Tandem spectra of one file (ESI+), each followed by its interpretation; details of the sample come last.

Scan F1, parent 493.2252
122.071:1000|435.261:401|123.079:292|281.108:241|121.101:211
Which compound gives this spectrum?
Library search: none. No confident formula. By mass alone: 122.071 C6H8N3+, 121.101 C9H13+. RT = 500 s

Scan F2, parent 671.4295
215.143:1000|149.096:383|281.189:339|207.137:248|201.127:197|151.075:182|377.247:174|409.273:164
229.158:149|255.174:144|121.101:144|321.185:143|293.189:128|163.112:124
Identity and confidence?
Ion formula probably C43H59O6+. RT = 1306 s.
Peak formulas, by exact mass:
m/z 409.273 C27H37O3+
m/z 377.247 C26H33O2+
m/z 321.185 C22H25O2+
m/z 293.189 C21H25O+
m/z 281.189 C20H25O+
m/z 255.174 C18H23O+
m/z 229.158 C16H21O+
m/z 215.143 C15H19O+
m/z 207.137 C13H19O2+
m/z 201.127 C14H17O+
m/z 163.112 C11H15O+
m/z 151.075 C9H11O2+
m/z 149.096 C10H13O+
m/z 121.101 C9H13+

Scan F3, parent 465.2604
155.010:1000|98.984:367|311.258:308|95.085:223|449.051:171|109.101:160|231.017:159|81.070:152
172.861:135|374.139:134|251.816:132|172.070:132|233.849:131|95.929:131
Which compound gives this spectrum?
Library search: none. No confident formula. By mass alone: 109.101 C8H13+, 81.070 C6H9+. RT = 1493 s

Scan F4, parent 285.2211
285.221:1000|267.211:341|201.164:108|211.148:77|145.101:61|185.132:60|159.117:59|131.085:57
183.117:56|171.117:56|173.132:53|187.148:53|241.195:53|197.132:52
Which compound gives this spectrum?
A weak lead: FA 20:5, C20H30O2, [M+H-H2O]+. RT = 1085 s.
Peak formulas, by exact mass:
m/z 285.221 C20H29O+ (precursor)
m/z 267.211 C20H27+
m/z 241.195 C18H25+
m/z 211.148 C16H19+
m/z 201.164 C15H21+
m/z 197.132 C15H17+
m/z 187.148 C14H19+
m/z 185.132 C14H17+
m/z 183.117 C14H15+
m/z 173.132 C13H17+
m/z 171.117 C13H15+
m/z 159.117 C12H15+
m/z 145.101 C11H13+
m/z 131.085 C10H11+

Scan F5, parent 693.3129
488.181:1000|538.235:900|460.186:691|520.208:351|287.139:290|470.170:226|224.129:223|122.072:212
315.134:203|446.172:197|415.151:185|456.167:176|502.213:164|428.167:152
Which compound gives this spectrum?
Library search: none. No confident formula. By mass alone: 122.072 C6H8N3+. RT = 646 s

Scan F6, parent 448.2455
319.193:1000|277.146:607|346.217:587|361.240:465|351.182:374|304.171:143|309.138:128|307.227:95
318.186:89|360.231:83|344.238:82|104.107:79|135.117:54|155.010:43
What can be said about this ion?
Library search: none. No confident formula. By mass alone: 135.117 C10H15+, 104.107 C5H14NO+. RT = 915 s

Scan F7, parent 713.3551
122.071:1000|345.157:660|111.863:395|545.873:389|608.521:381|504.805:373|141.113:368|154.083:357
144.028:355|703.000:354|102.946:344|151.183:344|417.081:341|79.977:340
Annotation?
Ion formula probably C30H58NaO17+. This ion alone may not settle the call. RT = 599 s

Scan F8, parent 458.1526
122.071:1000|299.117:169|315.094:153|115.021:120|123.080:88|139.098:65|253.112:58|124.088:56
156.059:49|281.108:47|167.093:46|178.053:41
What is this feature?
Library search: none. No confident formula. By mass alone: 139.098 C6H11N4+, 122.071 C6H8N3+. RT = 181 s

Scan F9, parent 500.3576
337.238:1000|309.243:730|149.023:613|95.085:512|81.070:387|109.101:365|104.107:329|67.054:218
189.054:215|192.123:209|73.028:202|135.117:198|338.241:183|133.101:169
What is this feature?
Ion formula probably C27H50NO7+. RT = 954 s.
Peak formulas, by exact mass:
m/z 337.238 C20H33O4+
m/z 309.243 C19H33O3+
m/z 192.123 C8H18NO4+
m/z 189.054 C11H9O3+
m/z 149.023 C8H5O3+
m/z 135.117 C10H15+
m/z 133.101 C10H13+
m/z 109.101 C8H13+
m/z 104.107 C5H14NO+
m/z 95.085 C7H11+
m/z 81.070 C6H9+
m/z 73.028 C3H5O2+
m/z 67.054 C5H7+

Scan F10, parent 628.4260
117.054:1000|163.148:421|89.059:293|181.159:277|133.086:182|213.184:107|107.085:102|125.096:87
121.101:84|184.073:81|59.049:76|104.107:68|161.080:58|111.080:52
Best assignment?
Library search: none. Formula candidates: C30H62NO12+ 0.38. By mass alone: 163.148 C12H19+, 133.086 C6H13O3+, 125.096 C8H13O+, 121.101 C9H13+, 117.054 C5H9O3+, 111.080 C7H11O+, 107.085 C8H11+, 104.107 C5H14NO+, 89.059 C4H9O2+, 59.049 C3H7O+. Possible markers: 133.086 (polyethylene glycol unit), 89.059 (polyethylene glycol unit). RT = 1105 s

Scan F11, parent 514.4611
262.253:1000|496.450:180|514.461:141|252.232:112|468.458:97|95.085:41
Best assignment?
A weak lead: Cer 34:4;O2, C34H61NO3, [M+H-H2O]+. RT = 1384 s.
Peak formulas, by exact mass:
m/z 514.461 C34H60NO2+ (precursor)
m/z 496.450 C34H58NO+
m/z 468.458 C33H58N+
m/z 262.253 C18H32N+
m/z 252.232 C16H30NO+
m/z 95.085 C7H11+

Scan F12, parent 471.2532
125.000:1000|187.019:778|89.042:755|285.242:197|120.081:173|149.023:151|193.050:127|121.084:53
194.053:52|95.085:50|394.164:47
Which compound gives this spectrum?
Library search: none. No confident formula. By mass alone: 120.081 C8H10N+, 95.085 C7H11+. Possible markers: 120.081 (phenylalanine immonium). RT = 984 s

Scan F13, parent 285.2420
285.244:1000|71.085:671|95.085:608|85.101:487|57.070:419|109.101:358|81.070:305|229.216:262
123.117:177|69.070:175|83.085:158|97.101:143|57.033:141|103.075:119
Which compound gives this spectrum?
Likely formula C17H34O4 ([M+H-H2O]+, ion C17H33O3+). RT = 1271 s.
Peak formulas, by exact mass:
m/z 285.244 C17H33O3+ (precursor)
m/z 229.216 C14H29O2+
m/z 123.117 C9H15+
m/z 109.101 C8H13+
m/z 103.075 C5H11O2+
m/z 97.101 C7H13+
m/z 95.085 C7H11+
m/z 85.101 C6H13+
m/z 83.085 C6H11+
m/z 81.070 C6H9+
m/z 71.085 C5H11+
m/z 69.070 C5H9+
m/z 57.070 C4H9+
m/z 57.033 C3H5O+

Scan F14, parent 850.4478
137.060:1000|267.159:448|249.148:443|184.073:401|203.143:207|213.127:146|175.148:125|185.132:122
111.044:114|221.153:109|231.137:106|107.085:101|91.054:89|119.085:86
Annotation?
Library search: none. No confident formula. By mass alone: 137.060 C8H9O2+, 119.085 C9H11+, 111.044 C6H7O2+, 107.085 C8H11+, 91.054 C7H7+. RT = 1263 s

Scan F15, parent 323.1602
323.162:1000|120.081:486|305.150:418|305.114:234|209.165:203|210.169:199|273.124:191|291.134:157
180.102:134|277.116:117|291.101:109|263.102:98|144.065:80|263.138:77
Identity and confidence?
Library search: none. No confident formula. Mass differences fit H2O to 305.150, CH4O to 291.134, C2H4O2 to 263.138, C8H13NO5 to 120.081. By mass alone: 144.065 C6H10NO3+, 120.081 C8H10N+. Possible markers: 120.081 (phenylalanine immonium). RT = 251 s

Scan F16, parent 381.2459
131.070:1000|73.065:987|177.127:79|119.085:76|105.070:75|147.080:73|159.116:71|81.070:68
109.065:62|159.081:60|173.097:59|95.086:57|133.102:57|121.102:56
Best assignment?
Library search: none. Formula candidates: C22H37O3S+ 0.40. By mass alone: 159.116 C12H15+, 133.102 C10H13+, 131.070 C6H11O3+, 119.085 C9H11+, 109.065 C7H9O+, 105.070 C8H9+, 95.086 C7H11+, 81.070 C6H9+, 73.065 C4H9O+. RT = 676 s

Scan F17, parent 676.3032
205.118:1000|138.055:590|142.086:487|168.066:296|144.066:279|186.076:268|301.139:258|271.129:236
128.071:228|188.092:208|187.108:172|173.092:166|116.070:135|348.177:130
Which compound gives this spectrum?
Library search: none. No confident formula. By mass alone: 173.092 C7H13N2O3+, 168.066 C8H10NO3+, 144.066 C6H10NO3+, 142.086 C7H12NO2+, 138.055 C7H8NO2+, 128.071 C6H10NO2+, 116.070 C5H10NO2+. RT = 248 s

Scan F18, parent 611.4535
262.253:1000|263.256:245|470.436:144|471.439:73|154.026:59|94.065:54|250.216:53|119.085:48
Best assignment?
Ion formula probably C34H64N2O5P+. This ion alone may not settle the call. RT = 1275 s.
Peak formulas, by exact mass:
m/z 470.436 C32H56NO+
m/z 262.253 C18H32N+
m/z 250.216 C16H28NO+
m/z 154.026 C3H9NO4P+
m/z 119.085 C9H11+
m/z 94.065 C6H8N+

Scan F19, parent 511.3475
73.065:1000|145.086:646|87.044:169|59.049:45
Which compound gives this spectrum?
Ion formula probably C25H51O10+. This ion alone may not settle the call. RT = 932 s.
Peak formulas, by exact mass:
m/z 145.086 C7H13O3+
m/z 87.044 C4H7O2+
m/z 73.065 C4H9O+
m/z 59.049 C3H7O+

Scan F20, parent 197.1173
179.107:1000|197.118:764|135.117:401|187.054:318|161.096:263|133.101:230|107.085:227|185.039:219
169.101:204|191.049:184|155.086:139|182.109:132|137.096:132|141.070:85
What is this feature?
Tentatively Loliolide, CC1(C)CC(O)CC2(C)OC(=O)C=C12 or a related isomer (C11H16O3, [M+H]+). RT = 887 s.
Chance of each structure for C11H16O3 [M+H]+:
Loliolide, CC1(C)CC(O)CC2(C)OC(=O)C=C12: 40%
none of these: 60%
Peak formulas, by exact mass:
m/z 197.118 C11H17O3+ (precursor)
m/z 179.107 C11H15O2+
m/z 161.096 C11H13O+
m/z 137.096 C9H13O+
m/z 135.117 C10H15+
m/z 133.101 C10H13+
m/z 107.085 C8H11+

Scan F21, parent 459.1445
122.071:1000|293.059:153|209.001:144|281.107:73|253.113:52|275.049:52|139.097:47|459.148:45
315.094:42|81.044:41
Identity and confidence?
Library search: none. Formula candidates: C20H23N6O5S+ 0.14. By mass alone: 122.071 C6H8N3+. RT = 195 s

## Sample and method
Source given for the study: environmental samples
Instrument: Q Exactive
Preparation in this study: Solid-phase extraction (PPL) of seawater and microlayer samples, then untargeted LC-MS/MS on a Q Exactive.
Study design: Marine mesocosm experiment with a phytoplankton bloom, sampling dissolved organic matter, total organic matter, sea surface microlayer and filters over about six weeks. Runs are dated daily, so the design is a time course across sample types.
Sample: setting: seaspray mesocosm; extract: solid-phase extraction (PPL); material: total organic matter
Study: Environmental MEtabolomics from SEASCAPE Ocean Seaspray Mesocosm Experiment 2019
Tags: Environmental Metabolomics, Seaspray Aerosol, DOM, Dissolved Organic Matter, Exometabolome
